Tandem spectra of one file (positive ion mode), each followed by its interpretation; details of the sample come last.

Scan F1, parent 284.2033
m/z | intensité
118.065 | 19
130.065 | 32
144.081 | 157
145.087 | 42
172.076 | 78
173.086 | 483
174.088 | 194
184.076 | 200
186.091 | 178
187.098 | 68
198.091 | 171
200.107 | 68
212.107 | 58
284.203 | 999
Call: Fragments with one fitting formula: 130.065 C9H8N+. Retention time: 661 s.

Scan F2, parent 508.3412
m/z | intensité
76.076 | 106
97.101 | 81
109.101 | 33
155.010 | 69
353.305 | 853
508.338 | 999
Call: Fragments with one fitting formula: 97.101 C7H13+, 76.076 C3H10NO+. Tentative formulas, best first: C25H51NO7P+ (score 0.40, explains 100%). Retention time: 765 s.

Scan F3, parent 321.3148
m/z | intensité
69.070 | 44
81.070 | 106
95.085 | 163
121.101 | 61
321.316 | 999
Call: Ion formula probably C22H41O+. Retention time: 1071 s.
Peak formulas, by exact mass: 69.070 C5H9+; 81.070 C6H9+; 95.085 C7H11+; 121.101 C9H13+; 321.316 C22H41O+ (precursor)

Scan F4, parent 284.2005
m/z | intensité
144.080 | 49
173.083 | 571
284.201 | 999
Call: Likely formula C19H25NO ([M+H]+, ion C19H26NO+). Retention time: 1170 s.
Peak formulas, by exact mass: 144.080 C10H10N+; 173.083 C11H11NO+•; 284.201 C19H26NO+ (precursor)

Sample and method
Sample origin: Burkholderia ambifaria
Instrument: impact II
Time: 48 h
Medium: LB
Extract: ethyl acetate
Treatment: untreated control
Strain: HI4274
Study: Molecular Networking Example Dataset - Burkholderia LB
Tags: Burkholderia, ornibactin
Repository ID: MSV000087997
